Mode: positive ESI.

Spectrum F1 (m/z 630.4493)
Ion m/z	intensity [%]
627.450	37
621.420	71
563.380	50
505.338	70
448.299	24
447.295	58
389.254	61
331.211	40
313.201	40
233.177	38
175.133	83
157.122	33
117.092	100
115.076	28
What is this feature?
Low-mass fragments fit 117.092 C6H13O2+, 115.076 C6H11O2+. No confident formula. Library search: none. Observed at 8.6 min.

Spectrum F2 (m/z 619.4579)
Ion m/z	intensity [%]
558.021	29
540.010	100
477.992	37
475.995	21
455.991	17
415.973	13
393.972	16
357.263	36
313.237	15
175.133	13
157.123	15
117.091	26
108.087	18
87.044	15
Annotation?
Low-mass fragments fit 157.123 C9H17O2+, 87.044 C4H7O2+. No confident formula. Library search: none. Observed at 8.6 min.

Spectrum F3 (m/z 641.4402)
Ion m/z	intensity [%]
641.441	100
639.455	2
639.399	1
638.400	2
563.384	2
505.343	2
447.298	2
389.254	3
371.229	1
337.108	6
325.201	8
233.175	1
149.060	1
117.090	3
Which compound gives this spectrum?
No confident formula. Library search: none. Observed at 8.6 min.

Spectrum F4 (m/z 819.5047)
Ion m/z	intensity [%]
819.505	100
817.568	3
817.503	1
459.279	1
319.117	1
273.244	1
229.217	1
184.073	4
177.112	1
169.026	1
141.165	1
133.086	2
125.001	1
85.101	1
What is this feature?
Low-mass fragments fit 141.165 C10H21+, 85.101 C6H13+. No confident formula. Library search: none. Observed at 8.7 min.

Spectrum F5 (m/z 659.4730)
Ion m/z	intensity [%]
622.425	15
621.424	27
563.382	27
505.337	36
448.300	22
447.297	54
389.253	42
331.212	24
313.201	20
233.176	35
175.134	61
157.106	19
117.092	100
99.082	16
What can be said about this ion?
Low-mass fragments fit 117.092 C6H13O2+. No confident formula. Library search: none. Observed at 8.8 min.

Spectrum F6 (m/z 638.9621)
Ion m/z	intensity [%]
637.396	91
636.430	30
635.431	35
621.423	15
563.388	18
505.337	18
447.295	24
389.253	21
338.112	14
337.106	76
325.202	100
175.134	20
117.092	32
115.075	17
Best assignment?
Low-mass fragments fit 117.092 C6H13O2+. No confident formula. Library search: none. Observed at 8.7 min.

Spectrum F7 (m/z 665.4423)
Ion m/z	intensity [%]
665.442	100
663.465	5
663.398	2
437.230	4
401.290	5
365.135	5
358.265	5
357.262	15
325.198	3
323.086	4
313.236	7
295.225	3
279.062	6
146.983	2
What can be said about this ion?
No confident formula. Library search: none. Observed at 8.7 min.

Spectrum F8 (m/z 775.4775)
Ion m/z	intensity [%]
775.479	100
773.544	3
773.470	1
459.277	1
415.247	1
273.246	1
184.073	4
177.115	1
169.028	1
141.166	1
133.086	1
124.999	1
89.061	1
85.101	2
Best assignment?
Low-mass fragments fit 89.061 C4H9O2+, 85.101 C6H13+. Commonly read as 89.061 (polyethylene glycol unit), though other structures fit. No confident formula. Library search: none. Observed at 8.7 min.

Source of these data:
Organism: Homo sapiens
Instrument: maXis
Preparation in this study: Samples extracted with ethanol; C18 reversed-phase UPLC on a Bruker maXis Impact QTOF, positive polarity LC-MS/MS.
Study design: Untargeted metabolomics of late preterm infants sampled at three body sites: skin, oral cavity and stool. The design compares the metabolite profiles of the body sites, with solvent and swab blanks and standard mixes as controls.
Clinical group: healthy late preterm infant
Material: feces
Method: C18 RP-UPLC maXis Impact positive mode
Repository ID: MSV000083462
